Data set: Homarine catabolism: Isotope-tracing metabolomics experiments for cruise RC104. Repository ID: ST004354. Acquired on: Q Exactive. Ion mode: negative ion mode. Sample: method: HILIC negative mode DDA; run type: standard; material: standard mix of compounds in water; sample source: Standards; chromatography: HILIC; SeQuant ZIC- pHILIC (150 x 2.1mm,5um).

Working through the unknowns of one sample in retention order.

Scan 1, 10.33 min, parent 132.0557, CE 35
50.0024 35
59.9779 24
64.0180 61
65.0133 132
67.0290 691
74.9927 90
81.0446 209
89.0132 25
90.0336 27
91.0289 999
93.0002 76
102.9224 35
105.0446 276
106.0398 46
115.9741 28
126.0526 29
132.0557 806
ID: Neutral losses: HCN to 105.0446. By mass alone: 105.0446 C6H5N2-, 91.0289 C5H3N2-, 64.0180 C4H2N-.

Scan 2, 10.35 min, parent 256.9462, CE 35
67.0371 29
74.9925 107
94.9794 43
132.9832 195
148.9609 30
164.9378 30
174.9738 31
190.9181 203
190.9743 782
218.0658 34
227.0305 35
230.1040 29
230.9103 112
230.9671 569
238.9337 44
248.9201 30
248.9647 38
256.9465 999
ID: Reads as inorganic or metal-containing ion.

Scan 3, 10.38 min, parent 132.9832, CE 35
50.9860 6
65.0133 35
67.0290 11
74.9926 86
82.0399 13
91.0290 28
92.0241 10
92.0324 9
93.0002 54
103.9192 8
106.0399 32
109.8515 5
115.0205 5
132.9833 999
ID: No annotation.

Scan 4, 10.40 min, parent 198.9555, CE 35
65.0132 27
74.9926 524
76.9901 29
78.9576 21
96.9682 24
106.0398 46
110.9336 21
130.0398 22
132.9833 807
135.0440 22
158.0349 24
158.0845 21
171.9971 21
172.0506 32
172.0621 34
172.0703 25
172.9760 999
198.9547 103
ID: Reads as inorganic or metal-containing ion.

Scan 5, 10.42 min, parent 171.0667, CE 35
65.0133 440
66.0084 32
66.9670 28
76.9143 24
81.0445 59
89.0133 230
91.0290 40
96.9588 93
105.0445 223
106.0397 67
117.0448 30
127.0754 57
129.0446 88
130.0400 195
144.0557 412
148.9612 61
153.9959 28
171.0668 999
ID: Neutral losses: CO2 to 127.0754. By mass alone: 130.0400 C7H4N3-, 129.0446 C8H5N2-, 127.0754 C7H11O2-, 117.0448 C7H5N2-, 91.0290 C5H3N2-, 81.0445 C4H5N2-.

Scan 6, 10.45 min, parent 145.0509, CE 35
56.9234 36
65.0134 56 C3HN2- (C4H4N2 lost)
71.0126 56
77.0133 57 C4HN2- (C3H4N2 lost)
86.0796 43
100.9248 58
101.0595 60
118.0399 999 C6H4N3- (HCN lost)
121.1178 46
145.0509 440 precursor
ID: Ion C7H5N4-, likely [M-H]- of C7H6N4; structure open.

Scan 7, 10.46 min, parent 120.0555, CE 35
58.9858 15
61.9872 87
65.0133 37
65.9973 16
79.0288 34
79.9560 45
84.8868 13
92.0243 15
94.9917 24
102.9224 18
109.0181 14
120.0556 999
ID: Neutral losses: C2H4 to 92.0243. By mass alone: 92.0243 C4H2N3-, 79.0288 C4H3N2-.

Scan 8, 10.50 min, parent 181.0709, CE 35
59.0127 415 C2H3O2- (C4H10O4 lost)
71.0126 658 C3H3O2- (C3H10O4 lost)
73.0283 111 C3H5O2- (C3H8O4 lost)
74.9926 999
75.9934 50
80.9156 50
83.0126 49 C4H3O2- (C2H10O4 lost)
85.0283 129 C4H5O2- (C2H8O4 lost)
89.0232 517 C3H5O3- (C3H8O3 lost)
97.0283 47 C5H5O2- (CH8O4 lost)
101.0232 643 C4H5O3- (C2H8O3 lost)
113.0233 72 C5H5O3- (CH8O3 lost)
119.0339 94 C4H7O4- (C2H6O2 lost)
131.0341 56 C5H7O4- (CH6O2 lost)
140.9646 434
158.9753 150
163.0605 141
181.0711 654 precursor
ID: Likely Mannitol, OCC(O)C(O)C(O)C(O)CO or a close isomer (C6H14O6, [M-H]-).
Structure candidates for C6H14O6 [M-H]-, most likely first: Mannitol, OCC(O)C(O)C(O)C(O)CO 0.87; other 0.13

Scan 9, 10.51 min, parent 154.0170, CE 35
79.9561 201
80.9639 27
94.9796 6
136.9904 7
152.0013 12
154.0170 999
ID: Reads as inorganic or metal-containing ion.

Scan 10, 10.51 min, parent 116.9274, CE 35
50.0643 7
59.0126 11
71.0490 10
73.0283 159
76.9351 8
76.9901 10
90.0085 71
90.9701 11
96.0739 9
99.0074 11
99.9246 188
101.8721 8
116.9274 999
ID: No annotation.

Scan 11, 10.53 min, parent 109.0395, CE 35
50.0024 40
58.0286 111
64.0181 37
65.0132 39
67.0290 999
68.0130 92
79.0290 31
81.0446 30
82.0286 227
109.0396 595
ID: Neutral losses: HCN to 82.0286, C2H2O to 67.0290. By mass alone: 82.0286 C4H4NO-, 68.0130 C3H2NO-, 67.0290 C3H3N2-.

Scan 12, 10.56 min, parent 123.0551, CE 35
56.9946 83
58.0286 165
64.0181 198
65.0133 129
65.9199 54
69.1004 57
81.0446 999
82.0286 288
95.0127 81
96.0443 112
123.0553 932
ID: Neutral losses: HCN to 96.0443, C2H2O to 81.0446. By mass alone: 96.0443 C5H6NO-, 82.0286 C4H4NO-, 81.0446 C4H5N2-, 64.0181 C4H2N-.

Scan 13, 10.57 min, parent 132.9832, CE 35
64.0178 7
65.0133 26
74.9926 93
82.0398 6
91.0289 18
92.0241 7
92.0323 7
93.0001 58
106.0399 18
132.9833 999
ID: Unknown.

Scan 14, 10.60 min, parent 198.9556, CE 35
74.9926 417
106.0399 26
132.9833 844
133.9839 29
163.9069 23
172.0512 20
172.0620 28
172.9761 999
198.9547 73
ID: Reads as inorganic or metal-containing ion.

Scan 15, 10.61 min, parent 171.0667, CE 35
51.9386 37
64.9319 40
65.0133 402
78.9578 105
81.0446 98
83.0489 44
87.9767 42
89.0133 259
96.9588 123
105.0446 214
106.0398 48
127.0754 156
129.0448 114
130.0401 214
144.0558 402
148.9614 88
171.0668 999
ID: Neutral losses: CO2 to 127.0754. By mass alone: 130.0401 C7H4N3-, 129.0448 C8H5N2-, 127.0754 C7H11O2-, 83.0489 C5H7O-, 81.0446 C4H5N2-.

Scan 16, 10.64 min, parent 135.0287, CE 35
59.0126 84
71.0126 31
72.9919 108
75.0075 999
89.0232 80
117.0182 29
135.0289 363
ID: Neutral losses: C2H4O2 to 75.0075. By mass alone: 89.0232 C3H5O3-, 75.0075 C2H3O3-, 72.9919 C2HO3-, 59.0126 C2H3O2-.

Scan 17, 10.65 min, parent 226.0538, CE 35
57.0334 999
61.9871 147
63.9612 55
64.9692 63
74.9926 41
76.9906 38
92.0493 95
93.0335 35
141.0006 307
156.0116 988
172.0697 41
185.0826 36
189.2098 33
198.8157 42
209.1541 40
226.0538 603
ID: By mass alone: 92.0493 C6H6N-, 57.0334 C3H5O-.

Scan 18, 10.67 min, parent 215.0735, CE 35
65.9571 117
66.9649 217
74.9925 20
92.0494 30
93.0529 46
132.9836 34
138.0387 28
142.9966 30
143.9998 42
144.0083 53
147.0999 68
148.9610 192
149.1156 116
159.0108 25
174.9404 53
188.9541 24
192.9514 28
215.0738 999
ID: Unknown.

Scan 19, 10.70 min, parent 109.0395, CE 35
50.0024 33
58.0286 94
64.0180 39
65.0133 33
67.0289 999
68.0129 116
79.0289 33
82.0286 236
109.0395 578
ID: Neutral losses: HCN to 82.0286, C2H2O to 67.0289. By mass alone: 82.0286 C4H4NO-, 68.0129 C3H2NO-, 67.0289 C3H3N2-.

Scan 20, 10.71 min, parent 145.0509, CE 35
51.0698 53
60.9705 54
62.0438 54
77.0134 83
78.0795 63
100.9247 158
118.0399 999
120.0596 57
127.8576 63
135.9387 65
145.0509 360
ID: Neutral losses: HCN to 118.0399. By mass alone: 118.0399 C6H4N3-.

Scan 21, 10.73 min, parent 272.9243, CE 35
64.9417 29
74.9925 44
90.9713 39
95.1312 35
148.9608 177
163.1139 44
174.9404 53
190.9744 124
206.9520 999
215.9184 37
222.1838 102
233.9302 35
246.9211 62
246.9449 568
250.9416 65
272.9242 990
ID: Reads as inorganic or metal-containing ion.

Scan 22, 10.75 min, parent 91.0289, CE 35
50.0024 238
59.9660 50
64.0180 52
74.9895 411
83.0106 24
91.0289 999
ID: By mass alone: 64.0180 C4H2N-. The spectrum may be mixed.

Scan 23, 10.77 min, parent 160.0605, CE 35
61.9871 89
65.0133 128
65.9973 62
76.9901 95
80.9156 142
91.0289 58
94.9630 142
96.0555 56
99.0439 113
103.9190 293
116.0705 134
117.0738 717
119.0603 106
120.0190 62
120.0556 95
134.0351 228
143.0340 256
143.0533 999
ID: Neutral losses: CO2 to 116.0705. By mass alone: 116.0705 C5H10NO2-, 99.0439 C5H7O2-, 96.0555 C4H6N3-, 91.0289 C5H3N2-.

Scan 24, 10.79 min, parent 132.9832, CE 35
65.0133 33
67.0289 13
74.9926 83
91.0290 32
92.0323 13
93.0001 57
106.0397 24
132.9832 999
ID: No confident match or formula.

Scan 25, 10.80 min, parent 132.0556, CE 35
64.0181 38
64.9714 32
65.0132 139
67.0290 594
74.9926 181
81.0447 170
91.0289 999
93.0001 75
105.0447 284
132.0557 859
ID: Neutral losses: HCN to 105.0447. By mass alone: 105.0447 C6H5N2-, 91.0289 C5H3N2-.
